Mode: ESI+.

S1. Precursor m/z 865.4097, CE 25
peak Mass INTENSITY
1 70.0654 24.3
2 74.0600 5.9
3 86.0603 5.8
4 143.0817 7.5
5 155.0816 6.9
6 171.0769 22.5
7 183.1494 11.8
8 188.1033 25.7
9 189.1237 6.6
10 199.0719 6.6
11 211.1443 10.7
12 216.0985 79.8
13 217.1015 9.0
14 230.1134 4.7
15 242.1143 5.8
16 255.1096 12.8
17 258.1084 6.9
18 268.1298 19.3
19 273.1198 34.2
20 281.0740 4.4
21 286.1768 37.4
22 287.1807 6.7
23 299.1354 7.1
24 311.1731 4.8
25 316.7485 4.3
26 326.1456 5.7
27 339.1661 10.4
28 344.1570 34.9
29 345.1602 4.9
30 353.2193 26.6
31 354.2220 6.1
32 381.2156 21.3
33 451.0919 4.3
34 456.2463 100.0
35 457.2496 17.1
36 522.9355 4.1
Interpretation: Low-mass fragments fit 171.0769 C7H11N2O3+, 155.0816 C7H11N2O2+, 143.0817 C6H11N2O2+, 86.0603 C4H8NO+, 74.0600 C3H8NO+, 70.0654 C4H8N+. Possible markers: 70.0654 (proline immonium). No confident formula. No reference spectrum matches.

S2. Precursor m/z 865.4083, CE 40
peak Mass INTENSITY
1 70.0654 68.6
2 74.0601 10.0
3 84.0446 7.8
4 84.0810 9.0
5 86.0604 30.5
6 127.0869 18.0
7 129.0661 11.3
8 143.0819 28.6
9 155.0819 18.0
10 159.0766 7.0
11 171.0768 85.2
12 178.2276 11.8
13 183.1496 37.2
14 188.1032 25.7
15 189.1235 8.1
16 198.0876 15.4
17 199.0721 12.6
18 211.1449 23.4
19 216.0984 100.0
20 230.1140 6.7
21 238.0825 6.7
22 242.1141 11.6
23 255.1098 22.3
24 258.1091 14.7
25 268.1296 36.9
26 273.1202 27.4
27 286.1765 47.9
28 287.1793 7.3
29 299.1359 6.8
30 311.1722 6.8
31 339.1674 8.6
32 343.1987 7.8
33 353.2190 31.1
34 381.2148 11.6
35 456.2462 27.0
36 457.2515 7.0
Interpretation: Low-mass fragments fit 171.0768 C7H11N2O3+, 159.0766 C6H11N2O3+, 155.0819 C7H11N2O2+, 143.0819 C6H11N2O2+, 129.0661 C5H9N2O2+, 127.0869 C6H11N2O+, 86.0604 C4H8NO+, 84.0810 C5H10N+, 84.0446 C4H6NO+, 74.0601 C3H8NO+, 70.0654 C4H8N+. Possible markers: 70.0654 (proline immonium). No confident formula. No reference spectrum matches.

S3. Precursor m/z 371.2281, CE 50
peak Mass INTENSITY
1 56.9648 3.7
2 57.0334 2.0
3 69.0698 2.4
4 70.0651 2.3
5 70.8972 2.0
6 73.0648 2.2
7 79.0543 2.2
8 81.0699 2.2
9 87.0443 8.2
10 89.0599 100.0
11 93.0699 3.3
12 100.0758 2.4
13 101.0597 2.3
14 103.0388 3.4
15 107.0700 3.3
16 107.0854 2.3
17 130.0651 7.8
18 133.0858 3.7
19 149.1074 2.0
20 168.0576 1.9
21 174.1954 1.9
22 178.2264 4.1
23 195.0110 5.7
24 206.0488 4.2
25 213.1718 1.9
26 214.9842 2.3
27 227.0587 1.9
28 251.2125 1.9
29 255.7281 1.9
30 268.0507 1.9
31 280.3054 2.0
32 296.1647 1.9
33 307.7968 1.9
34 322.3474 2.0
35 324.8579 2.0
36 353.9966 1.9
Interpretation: Likely Octaethylene glycol, OCCOCCOCCOCCOCCOCCOCCOCCO or a close isomer (C16H34O9, [M+H]+).
Annotated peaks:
  89.0599 C4H9O2+
  87.0443 C4H7O2+
Ranked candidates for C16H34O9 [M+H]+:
  Octaethylene glycol, OCCOCCOCCOCCOCCOCCOCCOCCO: 37%
  not listed: 63%

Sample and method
Species named by the depositors: Homo sapiens
Study: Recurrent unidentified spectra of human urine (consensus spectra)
